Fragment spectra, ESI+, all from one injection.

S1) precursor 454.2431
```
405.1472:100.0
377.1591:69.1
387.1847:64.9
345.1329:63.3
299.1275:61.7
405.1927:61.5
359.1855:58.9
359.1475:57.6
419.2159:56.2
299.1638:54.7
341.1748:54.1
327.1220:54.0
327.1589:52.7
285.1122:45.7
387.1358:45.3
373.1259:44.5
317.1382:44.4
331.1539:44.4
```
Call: Likely formula C23H32O8 ([M+NH4]+, ion C23H36NO8+). Some main peaks are unassigned, so the spectrum may be mixed. RT = 503 s

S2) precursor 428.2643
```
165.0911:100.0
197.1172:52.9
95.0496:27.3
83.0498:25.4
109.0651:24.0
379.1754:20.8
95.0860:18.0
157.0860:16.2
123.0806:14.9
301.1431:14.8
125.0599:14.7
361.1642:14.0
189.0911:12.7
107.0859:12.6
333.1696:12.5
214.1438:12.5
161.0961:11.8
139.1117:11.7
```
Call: Likely formula C22H37NO7 ([M+H]+, ion C22H38NO7+). RT = 509 s.
Peak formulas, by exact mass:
  83.0498 C5H7O+
  95.0496 C6H7O+
  95.0860 C7H11+
  107.0859 C8H11+
  109.0651 C7H9O+
  123.0806 C8H11O+
  125.0599 C7H9O2+
  139.1117 C9H15O+
  157.0860 C8H13O3+
  161.0961 C11H13O+
  165.0911 C10H13O2+
  189.0911 C12H13O2+
  197.1172 C11H17O3+
  214.1438 C11H20NO3+
  333.1696 C19H25O5+ (C3H13NO2 lost)

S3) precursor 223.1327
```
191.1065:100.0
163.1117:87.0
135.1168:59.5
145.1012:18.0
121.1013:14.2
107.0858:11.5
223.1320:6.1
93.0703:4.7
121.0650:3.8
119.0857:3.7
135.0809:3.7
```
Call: Ion formula C13H19O3+; adduct and structure open. This scan alone may not settle the call. RT = 506 s.
Peak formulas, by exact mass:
  93.0703 C7H9+
  107.0858 C8H11+
  121.1013 C9H13+
  135.1168 C10H15+ (C3H4O3 lost)
  145.1012 C11H13+ (C2H6O3 lost)
  163.1117 C11H15O+ (C2H4O2 lost)
  191.1065 C12H15O2+ (CH4O lost)
  223.1320 C13H19O3+ (precursor)

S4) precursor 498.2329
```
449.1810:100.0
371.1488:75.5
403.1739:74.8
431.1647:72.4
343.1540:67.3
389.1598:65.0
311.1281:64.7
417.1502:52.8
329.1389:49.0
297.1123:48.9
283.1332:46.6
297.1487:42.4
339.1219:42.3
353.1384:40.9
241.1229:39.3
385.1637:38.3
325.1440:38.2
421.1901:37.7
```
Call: Likely formula C24H32O10 ([M+NH4]+, ion C24H36NO10+). RT = 512 s

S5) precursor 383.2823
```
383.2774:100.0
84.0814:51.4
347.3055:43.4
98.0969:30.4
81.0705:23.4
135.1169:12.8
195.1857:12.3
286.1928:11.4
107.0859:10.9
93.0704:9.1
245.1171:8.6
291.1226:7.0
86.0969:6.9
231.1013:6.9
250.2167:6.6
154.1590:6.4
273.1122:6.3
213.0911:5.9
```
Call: Precursor loses HCl to 347.3055. Fragments with one fitting formula: 154.1590 C10H20N+, 135.1169 C10H15+, 107.0859 C8H11+, 98.0969 C6H12N+, 93.0704 C7H9+, 86.0969 C5H12N+, 84.0814 C5H10N+, 81.0705 C6H9+. RT = 503 s

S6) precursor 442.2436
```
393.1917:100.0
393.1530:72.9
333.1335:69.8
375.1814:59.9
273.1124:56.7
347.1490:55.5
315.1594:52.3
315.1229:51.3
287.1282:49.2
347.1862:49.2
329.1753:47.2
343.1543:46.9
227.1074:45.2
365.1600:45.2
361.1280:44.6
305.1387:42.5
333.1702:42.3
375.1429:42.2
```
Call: Likely formula C22H32O8 ([M+NH4]+, ion C22H36NO8+). RT = 510 s

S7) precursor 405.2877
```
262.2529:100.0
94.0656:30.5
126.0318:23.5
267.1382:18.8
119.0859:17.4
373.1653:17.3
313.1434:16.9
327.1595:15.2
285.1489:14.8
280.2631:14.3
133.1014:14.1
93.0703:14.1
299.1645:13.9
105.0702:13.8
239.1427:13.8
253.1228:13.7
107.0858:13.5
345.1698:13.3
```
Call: Fragments with one fitting formula: 133.1014 C10H13+, 119.0859 C9H11+, 107.0858 C8H11+, 105.0702 C8H9+, 94.0656 C6H8N+, 93.0703 C7H9+. RT = 518 s

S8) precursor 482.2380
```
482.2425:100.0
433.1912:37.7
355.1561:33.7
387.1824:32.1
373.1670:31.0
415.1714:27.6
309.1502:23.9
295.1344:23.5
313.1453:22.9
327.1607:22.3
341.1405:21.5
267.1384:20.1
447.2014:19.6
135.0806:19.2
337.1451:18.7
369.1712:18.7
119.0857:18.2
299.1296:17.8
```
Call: Ion formula C24H36NO9+; adduct and structure open. RT = 516 s.
Peak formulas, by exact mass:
  119.0857 C9H11+
  135.0806 C9H11O+
  337.1451 C21H21O4+
  355.1561 C21H23O5+
  369.1712 C22H25O5+
  373.1670 C21H25O6+
  387.1824 C22H27O6+ (C2H9NO3 lost)
  447.2014 C24H31O8+ (H2O + NH3 lost)
  482.2425 C24H36NO9+ (precursor)

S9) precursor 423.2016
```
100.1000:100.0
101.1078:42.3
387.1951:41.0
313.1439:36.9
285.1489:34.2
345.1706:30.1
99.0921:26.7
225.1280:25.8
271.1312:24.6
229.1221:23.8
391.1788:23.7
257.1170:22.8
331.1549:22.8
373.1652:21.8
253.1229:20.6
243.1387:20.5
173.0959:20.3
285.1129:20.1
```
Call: Likely formula C22H30O8 ([M+H]+, ion C22H31O8+). RT = 511 s.
Peak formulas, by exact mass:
  173.0959 C12H13O+
  225.1280 C16H17O+
  229.1221 C15H17O2+
  243.1387 C16H19O2+
  257.1170 C16H17O3+
  285.1489 C18H21O3+
  313.1439 C19H21O4+
  331.1549 C19H23O5+ (C3H8O3 lost)
  345.1706 C20H25O5+ (C2H6O3 lost)
  373.1652 C21H25O6+ (CH6O2 lost)

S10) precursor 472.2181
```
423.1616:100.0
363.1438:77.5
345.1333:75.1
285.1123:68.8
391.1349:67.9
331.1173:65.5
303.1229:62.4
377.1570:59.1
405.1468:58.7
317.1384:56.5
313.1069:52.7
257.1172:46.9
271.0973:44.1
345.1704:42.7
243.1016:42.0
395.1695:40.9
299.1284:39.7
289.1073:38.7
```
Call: Ion formula C22H34NO10+; adduct and structure open. RT = 513 s

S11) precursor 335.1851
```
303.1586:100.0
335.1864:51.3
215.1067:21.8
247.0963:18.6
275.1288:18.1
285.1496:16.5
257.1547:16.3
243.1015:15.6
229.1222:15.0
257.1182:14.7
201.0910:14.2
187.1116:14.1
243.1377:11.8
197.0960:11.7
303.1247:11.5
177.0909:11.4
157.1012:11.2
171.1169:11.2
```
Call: Ion formula C19H27O5+; adduct and structure open. RT = 502 s.
Peak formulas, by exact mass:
  157.1012 C12H13+
  171.1169 C13H15+
  177.0909 C11H13O2+
  187.1116 C13H15O+
  201.0910 C13H13O2+
  215.1067 C14H15O2+
  229.1222 C15H17O2+
  243.1377 C16H19O2+ (C3H8O3 lost)
  247.0963 C14H15O4+ (C5H12O lost)
  257.1182 C16H17O3+ (C3H10O2 lost)
  257.1547 C17H21O2+ (C2H6O3 lost)
  275.1288 C16H19O4+ (C3H8O lost)
  285.1496 C18H21O3+ (CH6O2 lost)
  335.1864 C19H27O5+ (precursor)

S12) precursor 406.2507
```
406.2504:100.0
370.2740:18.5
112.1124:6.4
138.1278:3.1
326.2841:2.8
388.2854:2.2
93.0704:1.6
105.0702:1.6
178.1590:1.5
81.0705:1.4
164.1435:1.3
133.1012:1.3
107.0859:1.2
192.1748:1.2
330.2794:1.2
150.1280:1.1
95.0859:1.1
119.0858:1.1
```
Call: Precursor loses HCl to 370.2740, HPO3 to 326.2841. Fragments with one fitting formula: 164.1435 C11H18N+, 150.1280 C10H16N+, 138.1278 C9H16N+, 133.1012 C10H13+, 119.0858 C9H11+, 112.1124 C7H14N+, 107.0859 C8H11+, 105.0702 C8H9+, 95.0859 C7H11+, 93.0704 C7H9+, 81.0705 C6H9+. Ranked ion formulas (unconfirmed): C24H37ClNO2+ (score 0.13, explains 95%). RT = 512 s

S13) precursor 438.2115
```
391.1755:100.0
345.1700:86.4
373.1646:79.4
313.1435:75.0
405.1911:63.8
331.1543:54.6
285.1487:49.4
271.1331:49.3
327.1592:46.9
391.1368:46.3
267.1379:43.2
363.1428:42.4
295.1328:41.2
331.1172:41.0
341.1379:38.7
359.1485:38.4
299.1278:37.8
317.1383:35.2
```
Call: Likely formula C22H28O8 ([M+NH4]+, ion C22H32NO8+). This scan alone may not settle the call. RT = 504 s.
Peak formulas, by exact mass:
  271.1331 C17H19O3+
  285.1487 C18H21O3+
  295.1328 C19H19O3+
  313.1435 C19H21O4+
  317.1383 C18H21O5+
  327.1592 C20H23O4+
  331.1543 C19H23O5+
  341.1379 C20H21O5+ (C2H11NO3 lost)
  345.1700 C20H25O5+ (C2H7NO3 lost)
  359.1485 C20H23O6+ (C2H9NO2 lost)
  373.1646 C21H25O6+ (CH7NO2 lost)
  391.1755 C21H27O7+ (CH5NO lost)

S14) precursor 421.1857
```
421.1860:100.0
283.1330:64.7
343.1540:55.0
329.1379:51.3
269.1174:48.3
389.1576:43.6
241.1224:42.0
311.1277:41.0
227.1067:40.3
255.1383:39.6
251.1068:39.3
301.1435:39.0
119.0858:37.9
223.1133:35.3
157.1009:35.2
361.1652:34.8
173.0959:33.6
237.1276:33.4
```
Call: Likely formula C22H28O8 ([M+H]+, ion C22H29O8+). RT = 504 s.
Peak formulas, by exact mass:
  119.0858 C9H11+
  157.1009 C12H13+
  173.0959 C12H13O+
  223.1133 C16H15O+
  227.1067 C15H15O2+
  237.1276 C17H17O+
  241.1224 C16H17O2+
  255.1383 C17H19O2+
  269.1174 C17H17O3+
  283.1330 C18H19O3+
  301.1435 C18H21O4+
  311.1277 C19H19O4+
  329.1379 C19H21O5+ (C3H8O3 lost)
  343.1540 C20H23O5+ (C2H6O3 lost)
  361.1652 C20H25O6+ (C2H4O2 lost)
  421.1860 C22H29O8+ (precursor)

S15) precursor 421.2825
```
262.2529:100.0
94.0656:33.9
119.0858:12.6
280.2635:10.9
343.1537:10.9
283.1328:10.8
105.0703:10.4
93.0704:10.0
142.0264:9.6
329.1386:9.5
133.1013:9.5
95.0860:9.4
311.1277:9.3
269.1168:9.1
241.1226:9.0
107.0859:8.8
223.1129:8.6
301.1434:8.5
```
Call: Tentative composition C20H42N2O5P+. RT = 520 s.
Peak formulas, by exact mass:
  93.0704 C7H9+
  94.0656 C6H8N+
  95.0860 C7H11+
  105.0703 C8H9+
  107.0859 C8H11+
  119.0858 C9H11+
  133.1013 C10H13+
  142.0264 C2H9NO4P+
  223.1129 C16H15O+
  262.2529 C18H32N+
  280.2635 C18H34NO+

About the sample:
Source given for the study: environmental samples
Acquired on: Q Exactive
Preparation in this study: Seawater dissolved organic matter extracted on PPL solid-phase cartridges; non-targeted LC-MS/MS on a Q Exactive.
Extract: PPL solid-phase extraction
Material: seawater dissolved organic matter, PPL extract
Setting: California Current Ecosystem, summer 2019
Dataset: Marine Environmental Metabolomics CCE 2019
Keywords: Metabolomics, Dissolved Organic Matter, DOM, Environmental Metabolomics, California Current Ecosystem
